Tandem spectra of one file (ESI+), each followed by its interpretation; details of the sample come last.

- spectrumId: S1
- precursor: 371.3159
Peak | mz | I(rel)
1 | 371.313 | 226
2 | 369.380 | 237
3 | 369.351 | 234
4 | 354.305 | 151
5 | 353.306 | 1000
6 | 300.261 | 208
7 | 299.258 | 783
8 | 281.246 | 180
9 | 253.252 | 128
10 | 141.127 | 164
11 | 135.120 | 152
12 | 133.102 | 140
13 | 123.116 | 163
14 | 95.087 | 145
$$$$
Tentative composition C22H43O4+. RT 7.2 min.

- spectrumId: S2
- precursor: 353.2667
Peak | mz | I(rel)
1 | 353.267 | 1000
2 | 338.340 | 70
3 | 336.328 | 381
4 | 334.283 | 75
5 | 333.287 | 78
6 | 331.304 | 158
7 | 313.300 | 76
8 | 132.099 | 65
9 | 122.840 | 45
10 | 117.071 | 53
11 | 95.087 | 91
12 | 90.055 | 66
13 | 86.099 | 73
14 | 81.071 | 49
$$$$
Composition C19H38NaO4+; not identified further. Another ion of the same compound would help confirm this. RT 7.2 min.

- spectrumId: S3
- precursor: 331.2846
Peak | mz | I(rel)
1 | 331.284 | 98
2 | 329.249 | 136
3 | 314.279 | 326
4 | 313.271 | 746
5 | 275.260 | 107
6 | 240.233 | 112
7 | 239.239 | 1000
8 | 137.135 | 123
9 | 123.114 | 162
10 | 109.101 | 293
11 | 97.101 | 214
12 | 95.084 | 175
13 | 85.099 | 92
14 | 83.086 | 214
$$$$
Composition C19H39O4+; not identified further. RT 7.2 min.

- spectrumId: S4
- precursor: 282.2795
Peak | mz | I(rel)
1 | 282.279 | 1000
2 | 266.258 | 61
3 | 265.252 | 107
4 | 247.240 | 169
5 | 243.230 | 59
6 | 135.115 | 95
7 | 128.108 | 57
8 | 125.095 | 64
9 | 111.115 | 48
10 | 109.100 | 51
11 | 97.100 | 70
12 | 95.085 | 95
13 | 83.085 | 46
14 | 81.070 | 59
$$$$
Composition C18H36NO+; not identified further. RT 7.3 min.

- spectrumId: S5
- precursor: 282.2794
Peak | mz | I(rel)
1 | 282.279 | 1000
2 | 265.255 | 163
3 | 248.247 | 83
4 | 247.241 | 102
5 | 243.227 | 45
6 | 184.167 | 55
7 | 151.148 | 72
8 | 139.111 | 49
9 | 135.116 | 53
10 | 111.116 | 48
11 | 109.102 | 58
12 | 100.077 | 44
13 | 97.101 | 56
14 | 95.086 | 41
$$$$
Composition C18H36NO+; not identified further. RT 7.3 min.

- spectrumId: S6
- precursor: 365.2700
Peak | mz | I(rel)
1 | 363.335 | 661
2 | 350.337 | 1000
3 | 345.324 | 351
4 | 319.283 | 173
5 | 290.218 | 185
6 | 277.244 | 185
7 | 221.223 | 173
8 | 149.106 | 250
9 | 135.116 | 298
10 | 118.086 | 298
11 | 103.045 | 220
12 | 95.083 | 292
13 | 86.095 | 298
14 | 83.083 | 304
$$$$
Small ions: 118.086 C5H12NO2+. RT 7.3 min.

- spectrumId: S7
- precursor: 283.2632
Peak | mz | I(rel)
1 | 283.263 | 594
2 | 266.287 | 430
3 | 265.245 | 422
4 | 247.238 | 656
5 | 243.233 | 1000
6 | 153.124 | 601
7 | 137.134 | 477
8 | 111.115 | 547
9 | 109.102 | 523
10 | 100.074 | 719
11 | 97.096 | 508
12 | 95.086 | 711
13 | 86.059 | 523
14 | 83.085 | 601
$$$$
Tentative composition C18H35O2+. RT 7.3 min.

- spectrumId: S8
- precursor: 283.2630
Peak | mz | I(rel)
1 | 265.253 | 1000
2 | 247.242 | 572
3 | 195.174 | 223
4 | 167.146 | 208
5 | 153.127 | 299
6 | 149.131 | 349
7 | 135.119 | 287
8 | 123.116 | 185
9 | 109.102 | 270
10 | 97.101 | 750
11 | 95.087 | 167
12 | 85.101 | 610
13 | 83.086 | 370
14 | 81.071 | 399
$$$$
Composition C18H35O2+; not identified further. (p = 1.00). RT 7.3 min.
Peaks: 83.086 C6H11+ | 85.101 C6H13+ | 97.101 C7H13+ | 109.102 C8H13+ | 123.116 C9H15+ | 149.131 C11H17+ | 153.127 C10H17O+ | 195.174 C13H23O+ | 247.242 C18H31+

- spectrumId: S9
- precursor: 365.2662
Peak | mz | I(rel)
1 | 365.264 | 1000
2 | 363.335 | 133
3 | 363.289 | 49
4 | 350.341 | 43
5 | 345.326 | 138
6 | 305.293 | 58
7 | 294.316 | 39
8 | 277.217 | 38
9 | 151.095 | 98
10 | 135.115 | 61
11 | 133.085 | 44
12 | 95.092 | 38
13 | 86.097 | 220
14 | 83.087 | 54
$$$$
Small ions: 133.085 C6H13O3+, 86.097 C5H12N+. Often a marker: 133.085 (polyethylene glycol unit), 86.097 (leucine or isoleucine immonium); isomers are possible. RT 7.3 min.

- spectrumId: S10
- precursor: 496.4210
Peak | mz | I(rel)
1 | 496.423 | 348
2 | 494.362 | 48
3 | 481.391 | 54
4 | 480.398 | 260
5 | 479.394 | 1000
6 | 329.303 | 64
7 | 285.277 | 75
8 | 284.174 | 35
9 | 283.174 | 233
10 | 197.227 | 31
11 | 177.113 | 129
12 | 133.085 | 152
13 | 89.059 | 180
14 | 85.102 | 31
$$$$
Tentatively 3,6,9,12,15,18-Hexaoxadotriacontan-1-ol, CCCCCCCCCCCCCCOCCOCCOCCOCCOCCOCCO or a related isomer (C26H54O7, [M+NH4]+). Likely class: Organooxygen compounds. (p = 0.67). RT 7.3 min.
Chance of each structure for C26H54O7 [M+NH4]+: 67% 3,6,9,12,15,18-Hexaoxadotriacontan-1-ol, CCCCCCCCCCCCCCOCCOCCOCCOCCOCCOCCO | 33% none of these
Peaks: 283.174 C12H27O7+ | 479.394 C26H55O7+ | 496.423 C26H58NO7+ (precursor)

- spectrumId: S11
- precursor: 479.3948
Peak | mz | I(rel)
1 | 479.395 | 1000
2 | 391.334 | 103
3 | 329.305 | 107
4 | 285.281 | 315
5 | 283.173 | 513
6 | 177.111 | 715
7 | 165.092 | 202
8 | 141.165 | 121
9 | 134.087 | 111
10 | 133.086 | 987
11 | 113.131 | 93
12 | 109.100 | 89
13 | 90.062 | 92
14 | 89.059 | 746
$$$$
Likely formula C26H54O7 ([M+H]+, ion C26H55O7+). A better scan would help confirm this. (p = 0.77). RT 7.3 min.
Chance of each structure for C26H54O7 [M+H]+: 31% 3,6,9,12,15,18-Hexaoxadotriacontan-1-ol, CCCCCCCCCCCCCCOCCOCCOCCOCCOCCOCCO | 4% CCCCCCCCCCCCCCC(O)COCCOCCOCCOCCOCCO | 65% none of these
Peaks: 113.131 C8H17+ | 329.305 C20H41O3+ | 479.395 C26H55O7+ (precursor)

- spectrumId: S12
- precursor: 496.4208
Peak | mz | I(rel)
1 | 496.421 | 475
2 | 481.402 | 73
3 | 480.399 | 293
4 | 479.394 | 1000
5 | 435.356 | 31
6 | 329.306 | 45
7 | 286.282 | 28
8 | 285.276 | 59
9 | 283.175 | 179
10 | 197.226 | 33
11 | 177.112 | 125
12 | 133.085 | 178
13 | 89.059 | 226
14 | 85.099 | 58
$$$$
Tentatively 3,6,9,12,15,18-Hexaoxadotriacontan-1-ol, CCCCCCCCCCCCCCOCCOCCOCCOCCOCCOCCO or a related isomer (C26H54O7, [M+NH4]+). (p = 0.67). RT 7.4 min.
Chance of each structure for C26H54O7 [M+NH4]+: 67% 3,6,9,12,15,18-Hexaoxadotriacontan-1-ol, CCCCCCCCCCCCCCOCCOCCOCCOCCOCCOCCO | 33% none of these
Peaks: 283.175 C12H27O7+ | 479.394 C26H55O7+ | 496.421 C26H58NO7+ (precursor)

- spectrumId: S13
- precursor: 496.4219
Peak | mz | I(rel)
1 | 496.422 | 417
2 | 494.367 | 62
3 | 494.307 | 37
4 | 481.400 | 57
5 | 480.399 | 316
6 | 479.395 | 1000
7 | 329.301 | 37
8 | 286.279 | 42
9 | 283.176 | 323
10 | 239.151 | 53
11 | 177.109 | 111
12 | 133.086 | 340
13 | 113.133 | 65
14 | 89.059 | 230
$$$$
Tentative composition C26H58NO7+. A better scan would help confirm this. RT 7.4 min.

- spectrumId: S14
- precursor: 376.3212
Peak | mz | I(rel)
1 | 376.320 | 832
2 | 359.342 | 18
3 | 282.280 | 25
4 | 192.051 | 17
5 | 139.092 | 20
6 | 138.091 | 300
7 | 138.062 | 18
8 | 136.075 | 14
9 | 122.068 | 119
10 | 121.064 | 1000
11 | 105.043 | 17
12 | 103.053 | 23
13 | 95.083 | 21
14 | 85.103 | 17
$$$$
Likely formula C24H41NO2 ([M+H]+, ion C24H42NO2+). A better scan would help confirm this. (p = 0.77). RT 7.4 min.
Peaks: 121.064 C8H9O+ | 138.091 C8H12NO+ | 376.320 C24H42NO2+ (precursor)

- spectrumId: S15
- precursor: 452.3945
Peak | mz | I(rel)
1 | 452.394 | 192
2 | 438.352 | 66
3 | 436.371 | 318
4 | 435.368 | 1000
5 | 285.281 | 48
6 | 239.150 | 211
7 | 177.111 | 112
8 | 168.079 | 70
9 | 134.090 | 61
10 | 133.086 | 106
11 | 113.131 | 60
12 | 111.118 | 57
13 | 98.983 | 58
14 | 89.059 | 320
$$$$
Likely formula C24H50O6 ([M+NH4]+, ion C24H54NO6+). (p = 0.74). RT 7.4 min.
Chance of each structure for C24H50O6 [M+NH4]+: 39% CCCCCCCCCCCCCCOCCOCCOCCOCCOCCO | 61% none of these
Peaks: 435.368 C24H51O6+ | 452.394 C24H54NO6+ (precursor)

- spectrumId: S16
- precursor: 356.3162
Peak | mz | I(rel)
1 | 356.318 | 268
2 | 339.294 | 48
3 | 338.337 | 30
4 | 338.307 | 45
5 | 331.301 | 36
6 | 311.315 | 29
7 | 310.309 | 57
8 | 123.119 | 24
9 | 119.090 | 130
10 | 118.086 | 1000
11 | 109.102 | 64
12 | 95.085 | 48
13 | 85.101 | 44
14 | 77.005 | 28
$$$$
Tentatively N-Palmitoyl valine, CCCCCCCCCCCCCCCC(=O)NC(C(=O)O)C(C)C or a related isomer (C21H41NO3, [M+H]+). A better scan would help confirm this. (p = 0.54). RT 7.4 min.
Peaks: 85.101 C6H13+ | 95.085 C7H11+ | 109.102 C8H13+ | 118.086 C5H12NO2+ | 356.318 C21H42NO3+ (precursor)

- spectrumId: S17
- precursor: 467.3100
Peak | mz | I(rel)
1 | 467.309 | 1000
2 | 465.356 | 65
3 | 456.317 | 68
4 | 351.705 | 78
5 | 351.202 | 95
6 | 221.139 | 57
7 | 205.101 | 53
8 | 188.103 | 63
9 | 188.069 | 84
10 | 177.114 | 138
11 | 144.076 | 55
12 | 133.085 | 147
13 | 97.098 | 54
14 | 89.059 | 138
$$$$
Small ions: 144.076 C5H10N3O2+, 133.085 C6H13O3+. Often a marker: 133.085 (polyethylene glycol unit); isomers are possible. RT 7.5 min.

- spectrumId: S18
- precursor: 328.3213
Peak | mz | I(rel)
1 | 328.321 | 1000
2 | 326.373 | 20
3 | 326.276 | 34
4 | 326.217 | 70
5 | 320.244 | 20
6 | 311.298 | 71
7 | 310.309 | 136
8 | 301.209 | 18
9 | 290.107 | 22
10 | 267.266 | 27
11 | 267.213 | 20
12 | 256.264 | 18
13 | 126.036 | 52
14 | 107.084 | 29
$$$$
Composition C20H42NO2+; not identified further. RT 7.5 min.

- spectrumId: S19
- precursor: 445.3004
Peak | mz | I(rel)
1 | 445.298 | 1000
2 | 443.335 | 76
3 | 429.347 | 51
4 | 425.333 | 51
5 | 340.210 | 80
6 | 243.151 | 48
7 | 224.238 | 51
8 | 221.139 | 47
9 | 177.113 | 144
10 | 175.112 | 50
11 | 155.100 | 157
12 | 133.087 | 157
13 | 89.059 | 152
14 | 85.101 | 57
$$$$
Small ions: 89.059 C4H9O2+, 85.101 C6H13+. Often a marker: 89.059 (polyethylene glycol unit); isomers are possible. RT 7.5 min.

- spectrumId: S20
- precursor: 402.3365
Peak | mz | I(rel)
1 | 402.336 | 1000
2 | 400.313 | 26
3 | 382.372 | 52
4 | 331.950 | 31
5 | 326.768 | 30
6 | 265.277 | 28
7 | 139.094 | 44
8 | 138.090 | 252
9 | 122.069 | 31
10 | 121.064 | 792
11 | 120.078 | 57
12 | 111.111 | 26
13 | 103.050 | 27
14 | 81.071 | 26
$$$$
Composition C26H44NO2+; not identified further. A better scan would help confirm this. (p = 0.97). RT 7.5 min.
Peaks: 121.064 C8H9O+ | 402.336 C26H44NO2+ (precursor)

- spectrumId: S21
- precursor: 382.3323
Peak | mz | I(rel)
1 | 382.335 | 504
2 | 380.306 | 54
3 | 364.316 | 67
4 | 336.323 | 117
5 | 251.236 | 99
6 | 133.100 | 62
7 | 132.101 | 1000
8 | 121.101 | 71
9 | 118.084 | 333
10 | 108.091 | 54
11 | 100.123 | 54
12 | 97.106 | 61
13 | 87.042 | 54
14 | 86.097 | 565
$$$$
Small ions: 132.101 C6H14NO2+, 121.101 C9H13+. RT 7.5 min.

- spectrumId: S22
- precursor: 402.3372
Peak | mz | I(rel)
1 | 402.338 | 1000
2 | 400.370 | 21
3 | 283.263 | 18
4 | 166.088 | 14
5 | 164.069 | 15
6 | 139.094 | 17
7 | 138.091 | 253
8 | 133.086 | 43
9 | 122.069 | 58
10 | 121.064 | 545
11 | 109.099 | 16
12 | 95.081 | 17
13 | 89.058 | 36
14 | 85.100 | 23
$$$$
Likely formula C26H43NO2 ([M+H]+, ion C26H44NO2+). A better scan would help confirm this. (p = 0.86). RT 7.5 min.
Peaks: 121.064 C8H9O+ | 138.091 C8H12NO+ | 402.338 C26H44NO2+ (precursor)

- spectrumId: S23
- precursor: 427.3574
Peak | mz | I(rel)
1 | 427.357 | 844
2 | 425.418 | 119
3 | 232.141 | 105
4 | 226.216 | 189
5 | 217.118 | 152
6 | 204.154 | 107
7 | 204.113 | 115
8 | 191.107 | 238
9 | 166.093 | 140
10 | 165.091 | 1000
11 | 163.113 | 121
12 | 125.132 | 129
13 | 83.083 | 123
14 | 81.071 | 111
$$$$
Likely formula C29H46O2 ([M+H]+, ion C29H47O2+). Likely class: Prenol lipids. (p = 0.88). RT 7.5 min.
Chance of each structure for C29H46O2 [M+H]+: 32% CC(C)=CCCC(C)=CCCC(C)CCCC1(C)CCc2c(C)c(O)c(C)c(C)c2O1 | 6% C=CC(C(C)CCC=C(C)CCCC(C)C)C1(C)CCc2c(C)c(O)c(C)c(C)c2O1 | 5% Cc1c(C)c2c(c(C)c1O)CCC(C)(CCCC(C)CC=CC(C)C=CCC(C)C)O2 | 3% CC(C)=CCCC(C)CCCC(C)=CCCC1(C)CCc2c(C)c(O)c(C)c(C)c2O1 (in silico) | 54% none of these
Peaks: 125.132 C9H17+ | 165.091 C10H13O2+ | 191.107 C12H15O2+ | 427.357 C29H47O2+ (precursor)

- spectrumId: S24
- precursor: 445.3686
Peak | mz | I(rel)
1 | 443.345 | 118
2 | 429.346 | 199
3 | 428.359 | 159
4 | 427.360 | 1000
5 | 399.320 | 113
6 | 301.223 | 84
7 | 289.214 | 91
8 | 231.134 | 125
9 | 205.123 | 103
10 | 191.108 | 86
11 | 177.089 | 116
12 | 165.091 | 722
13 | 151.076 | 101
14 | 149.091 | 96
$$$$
Composition C29H49O3+; not identified further. A better scan would help confirm this. RT 7.5 min.

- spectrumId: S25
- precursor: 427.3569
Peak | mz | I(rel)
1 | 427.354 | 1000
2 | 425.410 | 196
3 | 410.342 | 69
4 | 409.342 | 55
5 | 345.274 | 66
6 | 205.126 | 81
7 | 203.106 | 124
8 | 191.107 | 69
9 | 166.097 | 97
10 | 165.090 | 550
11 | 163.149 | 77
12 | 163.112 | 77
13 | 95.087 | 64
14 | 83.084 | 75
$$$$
Likely formula C29H46O2 ([M+H]+, ion C29H47O2+). Likely class: Prenol lipids. (p = 0.89). RT 7.5 min.
Chance of each structure for C29H46O2 [M+H]+: 24% CC(C)=CCCC(C)=CCCC(C)CCCC1(C)CCc2c(C)c(O)c(C)c(C)c2O1 | 12% Cc1c(C)c2c(c(C)c1O)CCC(C)(CCCC(C)CC=CC(C)C=CCC(C)C)O2 | 8% C=CC(C(C)CCC=C(C)CCCC(C)C)C1(C)CCc2c(C)c(O)c(C)c(C)c2O1 | 56% none of these
Peaks: 83.084 C6H11+ | 163.112 C11H15O+ | 165.090 C10H13O2+ | 203.106 C13H15O2+ | 427.354 C29H47O2+ (precursor)

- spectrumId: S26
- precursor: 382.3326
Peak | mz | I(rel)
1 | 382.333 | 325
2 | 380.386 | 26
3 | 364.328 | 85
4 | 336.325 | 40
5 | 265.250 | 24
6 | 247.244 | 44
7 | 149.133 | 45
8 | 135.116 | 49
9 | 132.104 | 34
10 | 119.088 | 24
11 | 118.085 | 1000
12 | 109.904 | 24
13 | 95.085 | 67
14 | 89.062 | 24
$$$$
Tentatively the lipid FA 18:1 amide of valine (C23H43NO3, [M+H]+). A better scan would help confirm this. (p = 0.70). RT 7.5 min.
Peaks: 95.085 C7H11+ | 118.085 C5H12NO2+ | 135.116 C10H15+ | 336.325 C22H42NO+ | 382.333 C23H44NO3+ (precursor)

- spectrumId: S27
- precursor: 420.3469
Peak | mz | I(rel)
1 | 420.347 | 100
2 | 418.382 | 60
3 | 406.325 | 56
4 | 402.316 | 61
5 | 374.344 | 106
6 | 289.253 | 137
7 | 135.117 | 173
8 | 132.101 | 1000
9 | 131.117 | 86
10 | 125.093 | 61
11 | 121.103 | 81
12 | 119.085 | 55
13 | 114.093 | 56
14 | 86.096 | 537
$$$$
Likely formula C26H45NO3 ([M+H]+, ion C26H46NO3+). Likely class: Carboxylic acids and derivatives. (p = 0.82). RT 7.5 min.
Peaks: 86.096 C5H12N+ | 119.085 C9H11+ | 132.101 C6H14NO2+ | 135.117 C10H15+ | 420.347 C26H46NO3+ (precursor)

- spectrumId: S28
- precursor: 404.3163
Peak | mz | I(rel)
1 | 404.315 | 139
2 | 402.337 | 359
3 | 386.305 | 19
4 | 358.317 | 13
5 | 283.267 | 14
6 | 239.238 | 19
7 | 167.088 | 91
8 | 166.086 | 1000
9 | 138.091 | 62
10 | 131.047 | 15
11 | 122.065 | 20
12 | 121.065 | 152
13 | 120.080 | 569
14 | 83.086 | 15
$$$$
Tentatively Phe-C16:0, CCCCCCCCCCCCCCCC(=O)NC(Cc1ccccc1)C(=O)O or a related isomer (C25H41NO3, [M+H]+). (p = 0.61). RT 7.6 min.
Chance of each structure for C25H41NO3 [M+H]+: 61% Phe-C16:0, CCCCCCCCCCCCCCCC(=O)NC(Cc1ccccc1)C(=O)O | 13% PABA-C18:0, CCCCCCCCCCCCCCCCCC(=O)Nc1ccc(C(=O)O)cc1 | 26% none of these
Peaks: 120.080 C8H10N+ | 121.065 C8H9O+ | 138.091 C8H12NO+ | 166.086 C9H12NO2+ | 404.315 C25H42NO3+ (precursor)

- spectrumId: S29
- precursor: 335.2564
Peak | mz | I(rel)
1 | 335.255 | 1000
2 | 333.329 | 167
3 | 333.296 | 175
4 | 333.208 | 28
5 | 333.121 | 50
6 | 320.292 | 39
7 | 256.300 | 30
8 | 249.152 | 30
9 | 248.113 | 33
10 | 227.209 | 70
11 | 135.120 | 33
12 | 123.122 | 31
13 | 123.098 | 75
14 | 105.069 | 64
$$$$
Tentative composition C19H36NaO3+. Another ion of the same compound would help confirm this. RT 7.6 min.

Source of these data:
Sample origin: Homo sapiens
MS platform: maXis
Study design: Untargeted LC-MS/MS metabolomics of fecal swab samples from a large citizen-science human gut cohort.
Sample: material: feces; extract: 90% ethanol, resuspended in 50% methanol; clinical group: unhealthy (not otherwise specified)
Dataset: AmericanGut3K dataset
